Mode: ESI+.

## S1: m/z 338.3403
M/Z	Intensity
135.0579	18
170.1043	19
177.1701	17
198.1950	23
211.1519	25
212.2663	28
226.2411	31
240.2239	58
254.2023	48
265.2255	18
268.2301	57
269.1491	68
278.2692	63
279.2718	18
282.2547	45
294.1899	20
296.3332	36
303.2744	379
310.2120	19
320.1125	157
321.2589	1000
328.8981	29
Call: Ion formula C22H44NO+; adduct and structure open. A better scan would help confirm this. Much of the strong signal is not assigned to this ion. It comes off at 7.6 min.

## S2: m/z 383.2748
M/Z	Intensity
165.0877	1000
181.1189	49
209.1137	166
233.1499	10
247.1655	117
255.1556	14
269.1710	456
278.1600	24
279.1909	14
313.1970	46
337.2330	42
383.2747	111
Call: Tentative formulas, best first: C20H40NaO5+, score 0.22. It comes off at 7.9 min.

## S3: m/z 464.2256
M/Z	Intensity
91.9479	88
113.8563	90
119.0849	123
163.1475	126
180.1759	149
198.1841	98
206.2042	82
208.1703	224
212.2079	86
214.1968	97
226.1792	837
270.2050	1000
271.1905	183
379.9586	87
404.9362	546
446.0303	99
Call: Tentative composition C24H34NO8+. A better scan would help confirm this. It comes off at 8.3 min.
Peak assignments: 119.0849 C9H11+; 163.1475 C12H19+; 198.1841 C12H24NO+; 226.1792 C13H24NO2+; 270.2050 C15H28NO3+

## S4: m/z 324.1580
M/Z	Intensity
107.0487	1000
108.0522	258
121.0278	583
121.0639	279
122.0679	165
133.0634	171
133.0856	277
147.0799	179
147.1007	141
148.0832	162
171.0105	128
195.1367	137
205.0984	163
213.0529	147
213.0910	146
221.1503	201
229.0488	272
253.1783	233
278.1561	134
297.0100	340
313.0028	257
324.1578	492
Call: Tentative composition C20H22NO3+. A better scan would help confirm this. It comes off at 8.3 min.
Peak assignments: 107.0487 C7H7O+; 121.0278 C7H5O2+; 121.0639 C8H9O+; 133.0634 C9H9O+; 147.0799 C10H11O+; 147.1007 C7H15O3+; 213.0529 C13H9O3+; 213.0910 C14H13O2+; 324.1578 precursor

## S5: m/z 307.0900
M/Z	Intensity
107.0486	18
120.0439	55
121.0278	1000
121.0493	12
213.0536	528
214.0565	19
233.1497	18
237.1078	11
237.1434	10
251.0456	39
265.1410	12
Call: Tentative formulas, best first: C14H15N2O6+, score 0.27. It comes off at 8.6 min.

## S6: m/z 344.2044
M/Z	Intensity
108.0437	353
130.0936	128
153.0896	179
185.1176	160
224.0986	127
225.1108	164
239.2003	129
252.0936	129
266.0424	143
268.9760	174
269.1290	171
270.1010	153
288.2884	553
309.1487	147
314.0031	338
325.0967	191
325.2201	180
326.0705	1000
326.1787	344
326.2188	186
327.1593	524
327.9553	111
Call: Small ions: 108.0437 C6H6NO+. It comes off at 8.8 min.

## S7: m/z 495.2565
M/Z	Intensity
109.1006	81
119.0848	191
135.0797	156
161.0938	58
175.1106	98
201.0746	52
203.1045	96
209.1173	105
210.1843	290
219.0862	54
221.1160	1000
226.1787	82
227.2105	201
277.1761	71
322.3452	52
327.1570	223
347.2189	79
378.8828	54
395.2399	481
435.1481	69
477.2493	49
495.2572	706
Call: Small ions: 135.0797 C9H11O+, 119.0848 C9H11+, 109.1006 C8H13+. It comes off at 9.0 min.

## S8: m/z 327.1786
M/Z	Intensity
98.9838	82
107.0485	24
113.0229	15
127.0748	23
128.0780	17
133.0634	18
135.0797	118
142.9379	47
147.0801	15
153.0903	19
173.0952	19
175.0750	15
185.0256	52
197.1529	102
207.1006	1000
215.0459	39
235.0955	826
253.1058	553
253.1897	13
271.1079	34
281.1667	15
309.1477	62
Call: Likely formula C17H26O6 ([M+H]+, ion C17H27O6+). It comes off at 9.0 min.
Peak assignments: 135.0797 C9H11O+; 197.1529 C12H21O2+; 207.1006 C12H15O3+; 253.1058 C13H17O5+ (loss of C4H10O)

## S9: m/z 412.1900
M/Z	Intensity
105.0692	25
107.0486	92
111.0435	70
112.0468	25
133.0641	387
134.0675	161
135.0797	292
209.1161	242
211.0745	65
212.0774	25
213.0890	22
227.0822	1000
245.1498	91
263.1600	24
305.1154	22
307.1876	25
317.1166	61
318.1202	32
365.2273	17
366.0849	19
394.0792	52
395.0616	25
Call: Small ions: 135.0797 C9H11O+, 111.0435 C6H7O2+, 107.0486 C7H7O+. It comes off at 9.1 min.

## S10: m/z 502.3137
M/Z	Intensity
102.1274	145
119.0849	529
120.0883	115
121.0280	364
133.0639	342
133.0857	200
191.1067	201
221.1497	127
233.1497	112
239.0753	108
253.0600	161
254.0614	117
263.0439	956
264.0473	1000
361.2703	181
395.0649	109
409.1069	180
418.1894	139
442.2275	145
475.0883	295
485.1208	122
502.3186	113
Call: Small ions: 133.0857 C6H13O3+, 119.0849 C9H11+, 102.1274 C6H16N+. It comes off at 9.1 min.

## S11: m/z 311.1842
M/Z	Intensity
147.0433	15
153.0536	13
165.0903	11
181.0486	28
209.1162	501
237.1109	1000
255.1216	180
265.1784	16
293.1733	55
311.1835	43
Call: Likely formula C17H26O5 ([M+H]+, ion C17H27O5+). It comes off at 9.4 min.
Peak assignments: 209.1162 C12H17O3+; 237.1109 C13H17O4+ (loss of C4H10O); 255.1216 C13H19O5+ (loss of C4H8); 293.1733 C17H25O4+ (loss of H2O); 311.1835 precursor

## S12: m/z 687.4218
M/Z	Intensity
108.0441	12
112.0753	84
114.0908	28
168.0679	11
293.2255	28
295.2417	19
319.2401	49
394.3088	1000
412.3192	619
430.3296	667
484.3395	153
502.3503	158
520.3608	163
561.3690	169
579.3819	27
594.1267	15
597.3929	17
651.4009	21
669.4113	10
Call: Small ions: 112.0753 C6H10NO+. Tentative formulas, best first: C35H65N2O7P2+, score 0.17. It comes off at 9.4 min.

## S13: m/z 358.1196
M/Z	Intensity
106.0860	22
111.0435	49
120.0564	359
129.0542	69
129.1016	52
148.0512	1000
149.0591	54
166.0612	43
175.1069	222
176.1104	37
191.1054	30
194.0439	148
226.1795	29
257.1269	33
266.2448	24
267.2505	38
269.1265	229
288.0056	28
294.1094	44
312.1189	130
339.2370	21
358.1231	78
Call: Tentative formulas, best first: C18H20N3O3S+, score 0.53. The first would be C18H19N3O3S as [M+H]+. Assuming C18H20N3O3S+: fragment formulas: 269.1265 C16H17N2O2+, 166.0612 C7H8N3O2+, 149.0591 C9H9O2+, 129.1016 C6H13N2O+, 129.0542 C6H9O3+, 111.0435 C6H7O2+. It comes off at 9.6 min.

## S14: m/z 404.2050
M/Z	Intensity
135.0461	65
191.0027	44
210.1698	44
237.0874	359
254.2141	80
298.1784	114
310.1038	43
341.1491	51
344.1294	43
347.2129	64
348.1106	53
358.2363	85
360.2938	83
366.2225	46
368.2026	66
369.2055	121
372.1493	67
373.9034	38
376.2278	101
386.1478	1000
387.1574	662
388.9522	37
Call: Tentative composition C22H30NO6+. A better scan would help confirm this. Much of the strong signal is not assigned to this ion. It comes off at 9.6 min.

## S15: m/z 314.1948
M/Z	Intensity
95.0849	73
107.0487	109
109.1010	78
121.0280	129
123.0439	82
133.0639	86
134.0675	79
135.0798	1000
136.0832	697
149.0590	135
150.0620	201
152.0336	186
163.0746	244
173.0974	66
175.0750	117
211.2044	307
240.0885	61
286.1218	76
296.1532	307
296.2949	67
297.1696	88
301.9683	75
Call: Small ions: 135.0798 C9H11O+, 123.0439 C7H7O2+, 109.1010 C8H13+, 107.0487 C7H7O+, 95.0849 C7H11+. It comes off at 9.8 min.

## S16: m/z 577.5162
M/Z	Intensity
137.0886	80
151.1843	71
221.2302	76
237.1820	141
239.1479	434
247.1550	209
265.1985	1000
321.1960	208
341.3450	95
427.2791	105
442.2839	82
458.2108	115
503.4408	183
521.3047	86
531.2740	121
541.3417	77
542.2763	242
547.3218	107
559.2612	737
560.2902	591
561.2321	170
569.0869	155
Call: Ion formula C37H69O4+; adduct and structure open. A better scan would help confirm this. Much of the strong signal is not assigned to this ion. It comes off at 9.8 min.

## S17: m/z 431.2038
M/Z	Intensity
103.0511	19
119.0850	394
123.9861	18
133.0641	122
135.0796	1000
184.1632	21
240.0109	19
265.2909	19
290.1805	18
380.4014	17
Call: Tentative formulas, best first: C24H31O7+, score 0.75. The first would be C24H30O7 as [M+H]+. Assuming C24H31O7+: fragment formulas: 135.0796 C9H11O+, 133.0641 C9H9O+, 119.0850 C9H11+. It comes off at 10.1 min.

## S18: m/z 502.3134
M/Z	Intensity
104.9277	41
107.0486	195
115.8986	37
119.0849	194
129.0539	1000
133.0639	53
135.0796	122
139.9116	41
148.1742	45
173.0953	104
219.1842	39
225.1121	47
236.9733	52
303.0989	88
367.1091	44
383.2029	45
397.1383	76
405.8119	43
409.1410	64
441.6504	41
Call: Tentative composition C29H44NO6+. It comes off at 10.1 min.
Chance of each structure for C29H40O6 [M+NH4]+: CCCC(=O)OCC(=O)C1(OC(=O)CCC)CCC2C3CCC4=CC(=O)CCC4(C)C3=CCC21C 0.12; none of these 0.88
Peak assignments: 107.0486 C7H7O+; 119.0849 C9H11+; 129.0539 C6H9O3+; 133.0639 C9H9O+; 135.0796 C9H11O+; 173.0953 C12H13O+; 225.1121 C12H17O4+

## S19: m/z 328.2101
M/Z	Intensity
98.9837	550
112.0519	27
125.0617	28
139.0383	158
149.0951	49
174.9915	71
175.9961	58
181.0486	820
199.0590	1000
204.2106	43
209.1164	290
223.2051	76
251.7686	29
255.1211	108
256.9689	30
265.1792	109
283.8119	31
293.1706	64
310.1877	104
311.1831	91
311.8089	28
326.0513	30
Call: Likely formula C17H26O5 ([M+NH4]+, ion C17H30NO5+). It comes off at 10.1 min.
Peak assignments: 139.0383 C7H7O3+; 149.0951 C10H13O+; 199.0590 C9H11O5+; 209.1164 C12H17O3+; 223.2051 C15H27O+; 255.1211 C13H19O5+ (loss of C4H11N); 265.1792 C16H25O3+ (loss of CH5NO2); 311.1831 C17H27O5+ (loss of NH3)

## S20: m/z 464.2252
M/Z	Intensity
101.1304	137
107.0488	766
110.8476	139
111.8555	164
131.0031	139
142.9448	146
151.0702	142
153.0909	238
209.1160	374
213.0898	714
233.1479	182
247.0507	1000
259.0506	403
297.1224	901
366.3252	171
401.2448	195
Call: Tentative composition C24H34NO8+. Another ion of the same compound would help confirm this. It comes off at 10.2 min.

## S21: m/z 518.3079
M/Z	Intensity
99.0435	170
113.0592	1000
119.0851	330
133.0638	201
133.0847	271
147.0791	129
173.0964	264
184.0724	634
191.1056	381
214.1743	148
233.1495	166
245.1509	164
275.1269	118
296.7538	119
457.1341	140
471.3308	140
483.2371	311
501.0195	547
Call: Small ions: 119.0851 C9H11+, 113.0592 C6H9O2+, 99.0435 C5H7O2+. It comes off at 10.2 min.

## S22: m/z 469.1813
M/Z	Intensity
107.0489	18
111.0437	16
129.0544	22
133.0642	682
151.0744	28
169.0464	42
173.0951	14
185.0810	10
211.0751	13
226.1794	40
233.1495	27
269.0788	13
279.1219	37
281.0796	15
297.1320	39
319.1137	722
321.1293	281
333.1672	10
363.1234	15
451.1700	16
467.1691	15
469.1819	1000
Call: Likely formula C24H30O8 ([M+Na]+, ion C24H30NaO8+). It comes off at 10.3 min.
Peak assignments: 133.0642 C9H9O+; 169.0464 C6H10NaO4+; 279.1219 C15H19O5+; 297.1320 C15H21O6+; 319.1137 C15H20NaO6+; 321.1293 C15H22NaO6+; 469.1819 precursor

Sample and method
Source: Homo sapiens
Acquired on: LTQ Orbitrap Velos
Preparation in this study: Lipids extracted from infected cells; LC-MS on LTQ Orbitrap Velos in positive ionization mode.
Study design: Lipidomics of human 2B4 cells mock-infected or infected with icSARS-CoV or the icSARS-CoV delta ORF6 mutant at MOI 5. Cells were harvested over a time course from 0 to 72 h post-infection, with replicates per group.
Sample: treatment: icSARS-CoV delta ORF6 mutant infection; method: lipidomics, positive ionization, LTQ Orbitrap Velos; time: 36 h post-infection; material: cells; dose: MOI 5; strain: 2B4
Dataset: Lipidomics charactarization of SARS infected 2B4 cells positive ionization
